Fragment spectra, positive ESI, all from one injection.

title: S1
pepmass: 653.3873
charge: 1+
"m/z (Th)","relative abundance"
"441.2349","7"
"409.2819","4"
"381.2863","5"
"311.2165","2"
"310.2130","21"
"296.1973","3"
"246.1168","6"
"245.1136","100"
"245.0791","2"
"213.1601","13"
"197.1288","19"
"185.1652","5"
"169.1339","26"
Tentatively CC(C)CC(NC(=O)C(N)C(C)C)C(=O)N1CCCC1C(=O)NC(C(=O)N1CCCC1C(=O)NC(CCC(=O)O)C(=O)O)C(C)C or a related isomer (C31H52N6O9, [M+H]+). It comes off at 2.7 min.
Peaks:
m/z 441.2349 C20H33N4O7+
m/z 310.2130 C16H28N3O3+
m/z 245.1136 C10H17N2O5+
m/z 213.1601 C11H21N2O2+
m/z 197.1288 C10H17N2O2+
m/z 185.1652 C10H21N2O+
m/z 169.1339 C9H17N2O+
Structure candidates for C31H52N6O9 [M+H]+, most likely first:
CC(C)CC(NC(=O)C(N)C(C)C)C(=O)N1CCCC1C(=O)NC(C(=O)N1CCCC1C(=O)NC(CCC(=O)O)C(=O)O)C(C)C 57%
not listed 43%

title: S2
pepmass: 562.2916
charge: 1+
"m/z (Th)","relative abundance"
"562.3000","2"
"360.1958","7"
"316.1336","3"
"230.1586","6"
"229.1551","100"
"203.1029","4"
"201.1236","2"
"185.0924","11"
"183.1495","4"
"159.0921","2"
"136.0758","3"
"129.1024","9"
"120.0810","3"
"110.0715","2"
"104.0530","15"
Ion C24H44N5O8S+, likely [M+H]+ of C24H43N5O8S; structure open. It comes off at 2.7 min.
Peaks:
m/z 360.1958 C16H30N3O4S+
m/z 229.1551 C11H21N2O3+
m/z 203.1029 C8H15N2O4+
m/z 185.0924 C8H13N2O3+
m/z 104.0530 C4H10NS+

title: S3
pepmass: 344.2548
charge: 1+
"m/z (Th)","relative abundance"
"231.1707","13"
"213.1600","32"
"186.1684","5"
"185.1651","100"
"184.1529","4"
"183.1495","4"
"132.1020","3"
Tentatively Ile-Val-Leu, CCC(C)C(N)C(=O)NC(C(=O)NC(CC(C)C)C(=O)O)C(C)C or a related isomer (C17H33N3O4, [M+H]+). Class: Polypeptides. It comes off at 2.7 min.
Peaks:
m/z 231.1707 C11H23N2O3+
m/z 213.1600 C11H21N2O2+
m/z 185.1651 C10H21N2O+

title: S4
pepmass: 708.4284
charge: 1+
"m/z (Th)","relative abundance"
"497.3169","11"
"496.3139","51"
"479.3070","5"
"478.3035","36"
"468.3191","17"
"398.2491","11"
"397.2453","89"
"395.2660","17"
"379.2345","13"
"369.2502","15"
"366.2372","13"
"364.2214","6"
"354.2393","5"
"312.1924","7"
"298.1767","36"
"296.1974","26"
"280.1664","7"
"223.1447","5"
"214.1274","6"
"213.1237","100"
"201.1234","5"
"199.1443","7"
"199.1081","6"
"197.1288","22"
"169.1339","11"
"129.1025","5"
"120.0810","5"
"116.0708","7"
[M+H]+ of C34H57N7O9; probably CC(C)C(NC(=O)C(NC(=O)C1CCCN1C(=O)C(N)C(C)O)C(C)C)C(=O)NC(C(=O)N1CCCC1C(=O)N1CCCC1C(=O)O)C(C)C or a near isomer. Class: Polypeptides. It comes off at 2.7 min.
Peaks:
m/z 496.3139 C24H42N5O6+
m/z 478.3035 C24H40N5O5+
m/z 468.3191 C23H42N5O5+
m/z 397.2453 C19H33N4O5+
m/z 395.2660 C20H35N4O4+
m/z 369.2502 C18H33N4O4+
m/z 296.1974 C15H26N3O3+
m/z 280.1664 C14H22N3O3+
m/z 223.1447 C12H19N2O2+
m/z 213.1237 C10H17N2O3+
m/z 201.1234 C9H17N2O3+
m/z 199.1443 C10H19N2O2+
m/z 199.1081 C9H15N2O3+
m/z 197.1288 C10H17N2O2+
m/z 169.1339 C9H17N2O+
m/z 116.0708 C5H10NO2+
Structure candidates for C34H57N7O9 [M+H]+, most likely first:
CC(C)C(NC(=O)C(NC(=O)C1CCCN1C(=O)C(N)C(C)O)C(C)C)C(=O)NC(C(=O)N1CCCC1C(=O)N1CCCC1C(=O)O)C(C)C 79%
not listed 21%

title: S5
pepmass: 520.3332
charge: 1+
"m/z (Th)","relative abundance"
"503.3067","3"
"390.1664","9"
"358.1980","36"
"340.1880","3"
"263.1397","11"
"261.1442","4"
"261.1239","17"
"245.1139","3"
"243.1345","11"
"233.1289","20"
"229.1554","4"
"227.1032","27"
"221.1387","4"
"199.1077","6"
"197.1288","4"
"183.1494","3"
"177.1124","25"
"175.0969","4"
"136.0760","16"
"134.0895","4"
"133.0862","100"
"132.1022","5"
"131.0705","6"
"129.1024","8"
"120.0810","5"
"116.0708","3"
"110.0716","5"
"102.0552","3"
[M+NH4]+ of C22H46O12; probably undecaethylene glycol, OCCOCCOCCOCCOCCOCCOCCOCCOCCOCCOCCO or a near isomer. Class: Organooxygen compounds. It comes off at 2.7 min.
Peaks:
m/z 221.1387 C10H21O5+
m/z 177.1124 C8H17O4+
m/z 133.0862 C6H13O3+
m/z 131.0705 C6H11O3+
Structure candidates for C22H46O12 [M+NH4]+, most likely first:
undecaethylene glycol, OCCOCCOCCOCCOCCOCCOCCOCCOCCOCCOCCO 39%
not listed 61%

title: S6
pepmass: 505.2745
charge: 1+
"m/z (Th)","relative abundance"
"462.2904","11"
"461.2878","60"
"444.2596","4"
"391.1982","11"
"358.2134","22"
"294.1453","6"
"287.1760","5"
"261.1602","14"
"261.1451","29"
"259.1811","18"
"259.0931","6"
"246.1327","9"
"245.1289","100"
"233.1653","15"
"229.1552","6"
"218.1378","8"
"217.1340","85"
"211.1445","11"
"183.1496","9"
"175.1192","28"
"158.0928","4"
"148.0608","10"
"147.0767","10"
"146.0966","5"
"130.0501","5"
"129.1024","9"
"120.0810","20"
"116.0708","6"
Best ion formula, uncertain: C24H37N6O6+. It comes off at 2.7 min.
Peaks:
m/z 461.2878 C23H37N6O4+ (CO2 lost)
m/z 444.2596 C23H34N5O4+ (CH3NO2 lost)
m/z 391.1982 C19H27N4O5+
m/z 358.2134 C20H28N3O3+
m/z 294.1453 C14H20N3O4+
m/z 287.1760 C17H23N2O2+
m/z 261.1602 C15H21N2O2+
m/z 259.1811 C16H23N2O+
m/z 245.1289 C14H17N2O2+
m/z 233.1653 C14H21N2O+
m/z 229.1552 C11H21N2O3+
m/z 217.1340 C13H17N2O+
m/z 211.1445 C11H19N2O2+
m/z 183.1496 C10H19N2O+
m/z 175.1192 C6H15N4O2+
m/z 158.0928 C6H12N3O2+
m/z 148.0608 C5H10NO4+
m/z 147.0767 C5H11N2O3+
m/z 146.0966 C10H12N+
m/z 130.0501 C5H8NO3+
m/z 116.0708 C5H10NO2+

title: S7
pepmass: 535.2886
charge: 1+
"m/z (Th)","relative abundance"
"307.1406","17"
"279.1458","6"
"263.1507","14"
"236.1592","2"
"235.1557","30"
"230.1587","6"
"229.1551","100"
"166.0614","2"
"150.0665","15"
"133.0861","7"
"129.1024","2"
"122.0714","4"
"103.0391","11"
Small ions: 133.0861 C6H13O3+, 103.0391 C4H7O3+. No confident formula. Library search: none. It comes off at 2.8 min.

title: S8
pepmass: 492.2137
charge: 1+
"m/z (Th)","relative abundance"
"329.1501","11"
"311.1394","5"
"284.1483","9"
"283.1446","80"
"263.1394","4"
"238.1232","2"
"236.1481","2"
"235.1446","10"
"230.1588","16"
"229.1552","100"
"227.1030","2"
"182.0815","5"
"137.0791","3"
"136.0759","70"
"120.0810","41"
Tentatively Tyr-Phe-Tyr, NC(Cc1ccc(O)cc1)C(=O)NC(Cc1ccccc1)C(=O)NC(Cc1ccc(O)cc1)C(=O)O or a related isomer (C27H29N3O6, [M+H]+). Class: Polypeptides. It comes off at 2.8 min.
Peaks:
m/z 329.1501 C18H21N2O4+
m/z 311.1394 C18H19N2O3+
m/z 283.1446 C17H19N2O2+
m/z 235.1446 C13H19N2O2+
m/z 229.1552 C11H21N2O3+
m/z 182.0815 C9H12NO3+
m/z 136.0759 C8H10NO+
Structure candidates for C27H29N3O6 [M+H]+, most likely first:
Tyr-Phe-Tyr, NC(Cc1ccc(O)cc1)C(=O)NC(Cc1ccccc1)C(=O)NC(Cc1ccc(O)cc1)C(=O)O 27%
Phe-Tyr-Tyr, NC(Cc1ccccc1)C(=O)NC(Cc1ccc(O)cc1)C(=O)NC(Cc1ccc(O)cc1)C(=O)O 9%
not listed 64%

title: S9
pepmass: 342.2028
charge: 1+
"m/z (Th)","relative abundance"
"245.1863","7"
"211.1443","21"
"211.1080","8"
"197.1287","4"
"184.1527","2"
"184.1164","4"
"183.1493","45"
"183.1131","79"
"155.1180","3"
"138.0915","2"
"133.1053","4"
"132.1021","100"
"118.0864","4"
Ion C16H28N3O5+, likely [M+H]+ of C16H27N3O5; structure open. It comes off at 2.8 min.
Peaks:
m/z 245.1863 C12H25N2O3+ (C4H3NO2 lost)
m/z 211.1443 C11H19N2O2+
m/z 211.1080 C10H15N2O3+
m/z 183.1493 C10H19N2O+
m/z 183.1131 C9H15N2O2+
m/z 132.1021 C6H14NO2+

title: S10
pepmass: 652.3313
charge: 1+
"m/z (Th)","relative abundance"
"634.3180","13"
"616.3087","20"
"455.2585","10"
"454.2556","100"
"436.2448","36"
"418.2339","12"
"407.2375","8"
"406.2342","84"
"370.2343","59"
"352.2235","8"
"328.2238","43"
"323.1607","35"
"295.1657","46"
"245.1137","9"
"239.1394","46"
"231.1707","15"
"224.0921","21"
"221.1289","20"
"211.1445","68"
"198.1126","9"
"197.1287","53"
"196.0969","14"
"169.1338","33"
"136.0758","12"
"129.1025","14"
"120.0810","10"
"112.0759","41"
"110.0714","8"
Ion C34H46N5O8+, likely [M+H]+ of C34H45N5O8; structure open. A better scan would help confirm this. It comes off at 2.8 min.
Peaks:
m/z 454.2556 C22H36N3O7+
m/z 436.2448 C22H34N3O6+
m/z 418.2339 C22H32N3O5+
m/z 406.2342 C21H32N3O5+
m/z 370.2343 C18H32N3O5+
m/z 352.2235 C18H30N3O4+
m/z 328.2238 C16H30N3O4+
m/z 323.1607 C16H23N2O5+
m/z 295.1657 C15H23N2O4+
m/z 245.1137 C10H17N2O5+
m/z 239.1394 C12H19N2O3+
m/z 231.1707 C11H23N2O3+
m/z 224.0921 C11H14NO4+
m/z 221.1289 C12H17N2O2+
m/z 211.1445 C11H19N2O2+
m/z 198.1126 C10H16NO3+
m/z 197.1287 C10H17N2O2+
m/z 196.0969 C10H14NO3+
m/z 169.1338 C9H17N2O+
m/z 136.0758 C8H10NO+
m/z 112.0759 C6H10NO+
m/z 110.0714 C5H8N3+
Structure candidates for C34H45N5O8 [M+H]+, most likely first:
CC(C)CC(N)C(=O)N1CCCC1C(=O)NC(Cc1ccc(O)cc1)C(=O)N1CCCC1C(=O)NC(Cc1ccc(O)cc1)C(=O)O 17%
CCC(C)C(N)C(=O)N1CCCC1C(=O)NC(Cc1ccc(O)cc1)C(=O)N1CCCC1C(=O)NC(Cc1ccc(O)cc1)C(=O)O (in silico) 3%
not listed 80%

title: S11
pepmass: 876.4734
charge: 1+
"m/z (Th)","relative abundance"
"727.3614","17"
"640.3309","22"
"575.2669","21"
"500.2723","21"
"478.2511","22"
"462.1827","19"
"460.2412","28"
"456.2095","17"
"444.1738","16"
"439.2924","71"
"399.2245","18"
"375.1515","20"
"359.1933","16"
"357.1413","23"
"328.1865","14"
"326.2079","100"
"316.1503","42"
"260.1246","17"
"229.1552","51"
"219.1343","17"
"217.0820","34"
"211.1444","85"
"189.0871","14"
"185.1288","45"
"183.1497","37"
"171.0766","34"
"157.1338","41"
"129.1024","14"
Small ions: 171.0766 C7H11N2O3+, 157.1338 C8H17N2O+. No confident formula. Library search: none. It comes off at 2.8 min.

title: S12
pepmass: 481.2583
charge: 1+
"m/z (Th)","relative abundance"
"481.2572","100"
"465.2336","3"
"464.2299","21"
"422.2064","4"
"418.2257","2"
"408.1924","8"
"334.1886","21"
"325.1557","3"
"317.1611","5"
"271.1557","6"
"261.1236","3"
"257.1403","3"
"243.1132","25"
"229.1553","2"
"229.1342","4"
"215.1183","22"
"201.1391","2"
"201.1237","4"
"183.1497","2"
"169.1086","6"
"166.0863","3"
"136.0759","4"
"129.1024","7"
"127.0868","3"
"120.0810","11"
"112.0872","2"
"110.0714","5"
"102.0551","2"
Best ion formula, uncertain: C25H33N6O4+. It comes off at 2.8 min.
Peaks:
m/z 481.2572 C25H33N6O4+ precursor
m/z 464.2299 C25H30N5O4+ (NH3 lost)
m/z 418.2257 C24H28N5O2+ (CH5NO2 lost)
m/z 408.1924 C23H26N3O4+ (C2H7N3 lost)
m/z 334.1886 C16H24N5O3+
m/z 325.1557 C19H21N2O3+
m/z 317.1611 C16H21N4O3+
m/z 271.1557 C15H19N4O+
m/z 261.1236 C14H17N2O3+
m/z 257.1403 C14H17N4O+
m/z 243.1132 C14H15N2O2+
m/z 229.1553 C11H21N2O3+
m/z 229.1342 C14H17N2O+
m/z 215.1183 C13H15N2O+
m/z 201.1391 C13H17N2+
m/z 201.1237 C9H17N2O3+
m/z 183.1497 C10H19N2O+
m/z 169.1086 C7H13N4O+
m/z 166.0863 C9H12NO2+
m/z 136.0759 C8H10NO+
m/z 127.0868 C6H11N2O+
m/z 112.0872 C5H10N3+
m/z 110.0714 C5H8N3+
m/z 102.0551 C4H8NO2+

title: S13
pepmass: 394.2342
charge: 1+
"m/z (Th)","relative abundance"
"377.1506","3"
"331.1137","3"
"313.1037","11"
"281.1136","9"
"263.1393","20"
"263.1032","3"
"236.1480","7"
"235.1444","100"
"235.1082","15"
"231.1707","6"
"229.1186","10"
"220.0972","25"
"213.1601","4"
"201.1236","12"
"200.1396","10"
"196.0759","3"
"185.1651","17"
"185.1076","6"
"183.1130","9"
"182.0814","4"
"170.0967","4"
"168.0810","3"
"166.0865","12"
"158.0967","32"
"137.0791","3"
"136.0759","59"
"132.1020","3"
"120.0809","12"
Tentatively Tyr-Val-Leu, CC(C)CC(NC(=O)C(NC(=O)C(N)Cc1ccc(O)cc1)C(C)C)C(=O)O or a related isomer (C20H31N3O5, [M+H]+). It comes off at 2.8 min.
Peaks:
m/z 281.1136 C13H17N2O5+
m/z 263.1393 C14H19N2O3+
m/z 235.1444 C13H19N2O2+
m/z 235.1082 C12H15N2O3+
m/z 231.1707 C11H23N2O3+
m/z 229.1186 C10H17N2O4+
m/z 220.0972 C12H14NO3+
m/z 201.1236 C9H17N2O3+
m/z 200.1396 C9H18N3O2+
m/z 185.1651 C10H21N2O+
m/z 185.1076 C12H13N2+
m/z 183.1130 C9H15N2O2+
m/z 182.0814 C9H12NO3+
m/z 166.0865 C9H12NO2+
m/z 158.0967 C11H12N+
m/z 136.0759 C8H10NO+

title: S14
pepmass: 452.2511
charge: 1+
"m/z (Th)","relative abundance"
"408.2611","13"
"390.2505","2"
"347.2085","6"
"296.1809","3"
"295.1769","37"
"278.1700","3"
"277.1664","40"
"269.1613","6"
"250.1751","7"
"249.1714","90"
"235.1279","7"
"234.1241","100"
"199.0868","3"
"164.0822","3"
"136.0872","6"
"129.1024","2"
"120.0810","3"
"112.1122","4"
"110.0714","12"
Best ion formula, uncertain: C21H34N5O6+. It comes off at 2.9 min.
Peaks:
m/z 408.2611 C20H34N5O4+ (CO2 lost)
m/z 347.2085 C18H27N4O3+
m/z 295.1769 C14H23N4O3+
m/z 277.1664 C14H21N4O2+
m/z 269.1613 C12H21N4O3+
m/z 249.1714 C13H21N4O+
m/z 234.1241 C12H16N3O2+
m/z 136.0872 C7H10N3+
m/z 110.0714 C5H8N3+

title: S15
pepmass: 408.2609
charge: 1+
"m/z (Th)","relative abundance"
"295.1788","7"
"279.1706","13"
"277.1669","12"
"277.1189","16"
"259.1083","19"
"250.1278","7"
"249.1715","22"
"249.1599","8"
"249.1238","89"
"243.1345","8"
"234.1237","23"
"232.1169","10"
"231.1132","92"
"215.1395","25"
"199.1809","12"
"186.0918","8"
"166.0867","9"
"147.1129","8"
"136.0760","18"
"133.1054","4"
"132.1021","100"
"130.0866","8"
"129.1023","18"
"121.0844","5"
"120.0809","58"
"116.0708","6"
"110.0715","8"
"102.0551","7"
Ion C20H34N5O4+, likely [M+H]+ of C20H33N5O4; structure open. A better scan would help confirm this. It comes off at 2.9 min.
Peaks:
m/z 279.1706 C15H23N2O3+
m/z 277.1669 C14H21N4O2+
m/z 277.1189 C14H17N2O4+
m/z 249.1715 C13H21N4O+
m/z 249.1599 C14H21N2O2+
m/z 249.1238 C13H17N2O3+
m/z 243.1345 C11H19N2O4+
m/z 234.1237 C12H16N3O2+
m/z 231.1132 C13H15N2O2+
m/z 215.1395 C10H19N2O3+
m/z 199.1809 C11H23N2O+
m/z 186.0918 C12H12NO+
m/z 166.0867 C9H12NO2+
m/z 147.1129 C6H15N2O2+
m/z 136.0760 C8H10NO+
m/z 132.1021 C6H14NO2+
m/z 130.0866 C6H12NO2+
m/z 116.0708 C5H10NO2+
m/z 110.0715 C5H8N3+
m/z 102.0551 C4H8NO2+

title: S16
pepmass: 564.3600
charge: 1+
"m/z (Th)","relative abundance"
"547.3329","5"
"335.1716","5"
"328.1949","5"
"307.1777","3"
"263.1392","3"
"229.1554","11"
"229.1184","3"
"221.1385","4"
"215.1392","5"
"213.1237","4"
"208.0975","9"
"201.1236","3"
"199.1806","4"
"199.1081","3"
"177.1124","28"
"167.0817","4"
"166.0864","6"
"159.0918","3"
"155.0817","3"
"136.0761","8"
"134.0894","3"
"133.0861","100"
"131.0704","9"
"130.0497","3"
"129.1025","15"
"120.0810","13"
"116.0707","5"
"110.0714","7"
Likely dodecaethylene glycol, OCCOCCOCCOCCOCCOCCOCCOCCOCCOCCOCCOCCO (C24H50O13, [M+NH4]+). Class: Organooxygen compounds. It comes off at 2.9 min.
Peaks:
m/z 547.3329 C24H51O13+ (NH3 lost)
m/z 221.1385 C10H21O5+ from *CCOCCOCCOCCOCCO
m/z 208.0975 C11H14NO3+
m/z 177.1124 C8H17O4+ from *CCOCCOCCOCCO
m/z 166.0864 C9H12NO2+
m/z 133.0861 C6H13O3+ from *CCOCCOCCO
m/z 131.0704 C6H11O3+
Structure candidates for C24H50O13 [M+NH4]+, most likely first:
dodecaethylene glycol, OCCOCCOCCOCCOCCOCCOCCOCCOCCOCCOCCOCCO 83%
OCCOCCOCCOCCOCCOCCCCOCCOCCOCCOCCOCCOO 5%
not listed 12%

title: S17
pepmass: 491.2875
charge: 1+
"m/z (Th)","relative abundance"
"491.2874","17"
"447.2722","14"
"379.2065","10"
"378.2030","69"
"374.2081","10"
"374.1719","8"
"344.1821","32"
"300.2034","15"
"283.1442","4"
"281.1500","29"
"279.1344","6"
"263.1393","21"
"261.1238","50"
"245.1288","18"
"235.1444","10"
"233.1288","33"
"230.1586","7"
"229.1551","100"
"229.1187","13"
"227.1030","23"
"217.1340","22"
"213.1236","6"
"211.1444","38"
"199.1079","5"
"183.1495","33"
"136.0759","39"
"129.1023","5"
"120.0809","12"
Ion C25H39N4O6+, likely [M+H]+ of C25H38N4O6; structure open. It comes off at 2.9 min.
Peaks:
m/z 491.2874 C25H39N4O6+ precursor
m/z 447.2722 C24H37N3O5+•
m/z 378.2030 C19H28N3O5+
m/z 374.2081 C20H28N3O4+
m/z 374.1719 C19H24N3O5+
m/z 344.1821 C15H26N3O6+
m/z 283.1442 C17H19N2O2+
m/z 281.1500 C14H21N2O4+
m/z 279.1344 C14H19N2O4+
m/z 263.1393 C14H19N2O3+
m/z 261.1238 C14H17N2O3+
m/z 245.1288 C14H17N2O2+
m/z 235.1444 C13H19N2O2+
m/z 233.1288 C13H17N2O2+
m/z 229.1551 C11H21N2O3+
m/z 229.1187 C10H17N2O4+
m/z 227.1030 C10H15N2O4+
m/z 217.1340 C13H17N2O+
m/z 213.1236 C10H17N2O3+
m/z 211.1444 C11H19N2O2+
m/z 199.1079 C9H15N2O3+
m/z 183.1495 C10H19N2O+
m/z 136.0759 C8H10NO+

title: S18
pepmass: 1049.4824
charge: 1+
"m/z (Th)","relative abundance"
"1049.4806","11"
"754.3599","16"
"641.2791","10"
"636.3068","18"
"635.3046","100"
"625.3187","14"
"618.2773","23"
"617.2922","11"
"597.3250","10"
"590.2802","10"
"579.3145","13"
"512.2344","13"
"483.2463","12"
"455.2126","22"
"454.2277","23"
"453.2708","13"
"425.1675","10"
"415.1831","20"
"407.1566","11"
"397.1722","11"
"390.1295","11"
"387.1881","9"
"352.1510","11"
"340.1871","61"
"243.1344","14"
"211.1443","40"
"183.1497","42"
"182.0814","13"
No confident formula. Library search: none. It comes off at 2.9 min.

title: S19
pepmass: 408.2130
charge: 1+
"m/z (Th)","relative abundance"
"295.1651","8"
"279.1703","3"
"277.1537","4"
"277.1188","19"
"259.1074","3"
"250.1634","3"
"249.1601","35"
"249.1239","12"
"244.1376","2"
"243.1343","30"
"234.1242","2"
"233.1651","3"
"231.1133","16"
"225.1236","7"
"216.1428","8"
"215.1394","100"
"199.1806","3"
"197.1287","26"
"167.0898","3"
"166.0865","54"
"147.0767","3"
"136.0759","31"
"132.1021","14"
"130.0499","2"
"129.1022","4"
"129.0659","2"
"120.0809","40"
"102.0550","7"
Tentatively Glu-Leu-Phe, CC(C)CC(NC(=O)C(N)CCC(=O)O)C(=O)NC(Cc1ccccc1)C(=O)O or a related isomer (C20H29N3O6, [M+H]+). Class: Polypeptides. It comes off at 2.9 min.
Peaks:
m/z 295.1651 C15H23N2O4+
m/z 277.1188 C14H17N2O4+
m/z 249.1601 C14H21N2O2+
m/z 249.1239 C13H17N2O3+
m/z 243.1343 C11H19N2O4+
m/z 231.1133 C13H15N2O2+
m/z 225.1236 C11H17N2O3+
m/z 215.1394 C10H19N2O3+
m/z 197.1287 C10H17N2O2+
m/z 166.0865 C9H12NO2+
m/z 136.0759 C8H10NO+
m/z 132.1021 C6H14NO2+
m/z 102.0550 C4H8NO2+
Structure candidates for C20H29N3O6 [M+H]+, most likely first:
Glu-Leu-Phe, CC(C)CC(NC(=O)C(N)CCC(=O)O)C(=O)NC(Cc1ccccc1)C(=O)O 27%
not listed 73%

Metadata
Organism: Mycolicibacterium sp. BK557
Instrument: Q Exactive
Medium: R2A
Extract: methanol-water (1:1)
Material: culture supernatant
Method: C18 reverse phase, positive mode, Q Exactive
Strain: Mycolicibacterium sp. BK557
Study: Populus trees 153 microbial isolates
Repository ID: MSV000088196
